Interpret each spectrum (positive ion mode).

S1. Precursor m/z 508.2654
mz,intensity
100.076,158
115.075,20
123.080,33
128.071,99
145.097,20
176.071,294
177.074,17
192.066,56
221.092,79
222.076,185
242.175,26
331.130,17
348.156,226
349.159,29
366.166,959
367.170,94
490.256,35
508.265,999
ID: Low-mass fragments fit 128.071 C6H10NO2+, 100.076 C5H10NO+. Candidate ion formulas, none certain: C25H38N3O8+ (score 0.34, explains 94%). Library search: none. RT = 5.0 min

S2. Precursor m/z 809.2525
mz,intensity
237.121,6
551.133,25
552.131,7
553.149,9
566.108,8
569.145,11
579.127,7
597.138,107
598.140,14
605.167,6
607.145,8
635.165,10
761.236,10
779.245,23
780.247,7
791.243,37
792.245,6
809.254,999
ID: Losses from the precursor: H2O to 791.243, CH2O to 779.245. No confident formula. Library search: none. RT = 5.1 min

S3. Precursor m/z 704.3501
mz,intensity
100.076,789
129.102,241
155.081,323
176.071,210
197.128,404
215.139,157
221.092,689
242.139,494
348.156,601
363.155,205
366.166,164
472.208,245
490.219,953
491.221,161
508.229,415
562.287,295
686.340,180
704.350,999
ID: Losses from the precursor: H2O to 686.340. Low-mass fragments fit 129.102 C6H13N2O+. No confident formula. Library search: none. RT = 5.2 min

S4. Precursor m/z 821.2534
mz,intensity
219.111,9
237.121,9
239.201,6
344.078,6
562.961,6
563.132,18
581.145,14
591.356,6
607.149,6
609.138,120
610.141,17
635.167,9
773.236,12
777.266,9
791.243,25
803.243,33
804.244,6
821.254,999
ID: Losses from the precursor: H2O to 803.243, CH2O to 791.243. No confident formula. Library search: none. RT = 5.2 min

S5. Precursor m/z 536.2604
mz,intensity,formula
100.076,420,C5H10NO+
123.080,39,C8H11O+
128.071,79,C6H10NO2+
176.071,317,C10H10NO2+
189.112,26,
192.065,57,C10H10NO3+
221.092,164,C11H13N2O3+
222.076,183,C11H12NO4+
270.170,101,C14H24NO4+
331.128,26,
348.156,377,C17H22N3O5+
349.159,39,
366.166,820,C17H24N3O6+
367.169,85,
391.187,26,
500.239,67,C26H34N3O7+ (2 H2O lost)
518.249,180,C26H36N3O8+ (H2O lost)
536.260,999,C26H38N3O9+ (precursor)
ID: Tentative composition C26H38N3O9+. Confidence 0.56. RT = 5.3 min

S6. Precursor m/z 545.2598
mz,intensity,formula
128.071,44,C6H10NO2+
129.102,313,C6H13N2O+
155.081,262,C7H11N2O2+
176.071,222,C10H10NO2+
179.118,92,C10H15N2O+
197.128,276,C10H17N2O2+
215.139,176,C10H19N2O3+
285.123,383,C16H17N2O3+
303.134,999,C16H19N2O4+
304.137,69,
306.180,47,C16H24N3O3+
313.118,275,C17H17N2O4+
324.192,148,C16H26N3O4+
331.129,470,C17H19N2O5+
332.132,63,
349.140,213,C17H21N2O6+
527.250,150,C27H35N4O7+ (H2O lost)
545.261,150,C27H37N4O8+ (precursor)
ID: Ion C27H37N4O8+, likely [M+H]+ of C27H36N4O8; structure open. Confidence 0.77. RT = 5.3 min

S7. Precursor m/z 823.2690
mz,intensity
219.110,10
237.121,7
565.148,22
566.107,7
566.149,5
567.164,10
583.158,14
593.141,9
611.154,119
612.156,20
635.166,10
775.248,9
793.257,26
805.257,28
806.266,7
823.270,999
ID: Losses from the precursor: H2O to 805.257, CH2O to 793.257. No confident formula. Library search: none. RT = 5.4 min

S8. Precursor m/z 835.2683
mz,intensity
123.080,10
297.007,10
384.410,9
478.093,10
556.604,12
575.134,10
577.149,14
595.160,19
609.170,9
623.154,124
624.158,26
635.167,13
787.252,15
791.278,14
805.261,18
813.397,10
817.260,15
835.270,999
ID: Losses from the precursor: H2O to 817.260, CH2O to 805.261, CO2 to 791.278. No confident formula. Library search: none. RT = 5.5 min

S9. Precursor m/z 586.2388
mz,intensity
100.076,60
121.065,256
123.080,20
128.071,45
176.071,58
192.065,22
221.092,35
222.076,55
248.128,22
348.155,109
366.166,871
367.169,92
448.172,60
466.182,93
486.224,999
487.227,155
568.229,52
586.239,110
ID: Low-mass fragments fit 121.065 C8H9O+, 100.076 C5H10NO+. Candidate ion formulas, none certain: C29H36N3O10+ (score 0.39, explains 92%). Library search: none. RT = 5.5 min

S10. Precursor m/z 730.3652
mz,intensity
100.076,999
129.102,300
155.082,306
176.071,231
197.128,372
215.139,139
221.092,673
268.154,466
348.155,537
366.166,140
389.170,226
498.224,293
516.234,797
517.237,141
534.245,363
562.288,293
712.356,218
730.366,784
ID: Losses from the precursor: H2O to 712.356. Low-mass fragments fit 155.082 C7H11N2O2+. No confident formula. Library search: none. RT = 5.6 min

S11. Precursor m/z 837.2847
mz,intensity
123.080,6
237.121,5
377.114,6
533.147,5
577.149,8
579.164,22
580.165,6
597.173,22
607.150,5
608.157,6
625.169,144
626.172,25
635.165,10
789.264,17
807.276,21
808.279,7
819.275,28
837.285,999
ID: Losses from the precursor: H2O to 819.275, CH2O to 807.276. No confident formula. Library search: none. RT = 5.7 min

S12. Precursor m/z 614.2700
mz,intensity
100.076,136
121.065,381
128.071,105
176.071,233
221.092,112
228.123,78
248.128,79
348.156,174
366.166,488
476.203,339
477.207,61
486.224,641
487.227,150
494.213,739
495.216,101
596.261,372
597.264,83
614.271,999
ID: Losses from the precursor: H2O to 596.261. Low-mass fragments fit 128.071 C6H10NO2+. Candidate ion formulas, none certain: C31H40N3O10+ (score 0.18, explains 97%). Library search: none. RT = 5.7 min

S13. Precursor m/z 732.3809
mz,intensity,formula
100.076,980,C5H10NO+
129.102,281,C6H13N2O+
155.082,264,C7H11N2O2+
176.071,202,C10H10NO2+
197.128,393,C10H17N2O2+
215.139,175,C10H19N2O3+
221.092,688,C11H13N2O3+
270.170,435,
348.155,682,C17H22N3O5+
366.166,154,C17H24N3O6+
391.186,240,C20H27N2O6+
434.192,147,C21H28N3O7+
500.239,316,C26H34N3O7+
518.250,932,C26H36N3O8+
536.260,467,C26H38N3O9+
562.287,399,C27H40N5O8+
714.371,182,C36H52N5O10+ (H2O lost)
732.382,999,C36H54N5O11+ (precursor)
ID: Ion C36H54N5O11+, likely [M+H]+ of C36H53N5O11; structure open. A better scan would help confirm this. Confidence 0.75. RT = 5.7 min

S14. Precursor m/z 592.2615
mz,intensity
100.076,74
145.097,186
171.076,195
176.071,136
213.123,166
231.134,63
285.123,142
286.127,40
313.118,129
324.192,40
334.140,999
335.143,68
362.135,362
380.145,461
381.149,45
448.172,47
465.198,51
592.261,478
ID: Low-mass fragments fit 171.076 C7H11N2O3+, 145.097 C6H13N2O2+. No confident formula. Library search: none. RT = 5.8 min

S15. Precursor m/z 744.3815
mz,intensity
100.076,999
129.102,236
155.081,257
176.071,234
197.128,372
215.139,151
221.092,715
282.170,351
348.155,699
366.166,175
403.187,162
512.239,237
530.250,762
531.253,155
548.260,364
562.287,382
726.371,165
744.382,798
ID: Losses from the precursor: H2O to 726.371. No confident formula. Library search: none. RT = 5.8 min

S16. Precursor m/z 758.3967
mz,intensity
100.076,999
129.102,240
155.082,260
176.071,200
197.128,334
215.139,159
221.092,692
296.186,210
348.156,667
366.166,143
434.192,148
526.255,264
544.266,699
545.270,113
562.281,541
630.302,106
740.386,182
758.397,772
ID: Losses from the precursor: H2O to 740.386. Low-mass fragments fit 129.102 C6H13N2O+. Candidate ion formulas, none certain: C38H56N5O11+ (score 0.14, explains 100%). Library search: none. RT = 6.1 min

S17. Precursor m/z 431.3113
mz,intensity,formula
100.076,566,C5H10NO+
119.086,171,C9H11+
120.081,361,C8H10N+
123.080,49,C8H11O+
127.087,59,C6H11N2O+
128.071,509,C6H10NO2+
135.080,57,C9H11O+
145.097,999,C6H13N2O2+
163.108,97,C6H15N2O3+
171.076,86,C7H11N2O3+
187.108,58,C8H15N2O3+
213.123,169,C10H17N2O3+
231.134,546,C10H19N2O4+
238.123,117,
249.144,494,C10H21N2O5+
282.243,48,C17H32NO2+
345.275,97,C18H37N2O4+ (C4H6O2 lost)
431.311,53,C22H43N2O6+ (precursor)
ID: Tentative composition C22H43N2O6+. Confidence 0.60. RT = 6.7 min

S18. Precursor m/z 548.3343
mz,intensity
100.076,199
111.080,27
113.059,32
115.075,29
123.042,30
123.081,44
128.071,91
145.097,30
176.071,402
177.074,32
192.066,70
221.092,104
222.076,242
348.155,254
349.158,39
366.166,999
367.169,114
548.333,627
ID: Candidate ion formulas, none certain: C29H46N3O7+ (score 0.11, explains 86%). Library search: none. RT = 7.8 min

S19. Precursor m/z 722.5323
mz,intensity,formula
109.101,34,
111.117,21,
123.042,11,
123.117,27,
125.133,11,
137.133,15,
155.010,15,
167.980,12,
253.253,12,
271.263,11,
315.253,14,
327.289,76,C20H39O3+
329.269,24,
341.305,44,C21H41O3+
567.499,11,
581.514,999,C36H69O5+
582.518,212,
ID: Tentative composition C38H77NO9P+. Class: Glycerophospholipids. Confidence 0.83. RT = 10.8 min

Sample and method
Species: Streptomyces sp.
Instrument: Q Exactive
Medium: ISP-2 agar
Time: 14 days
Extract: methanol
Material: culture extract
Method: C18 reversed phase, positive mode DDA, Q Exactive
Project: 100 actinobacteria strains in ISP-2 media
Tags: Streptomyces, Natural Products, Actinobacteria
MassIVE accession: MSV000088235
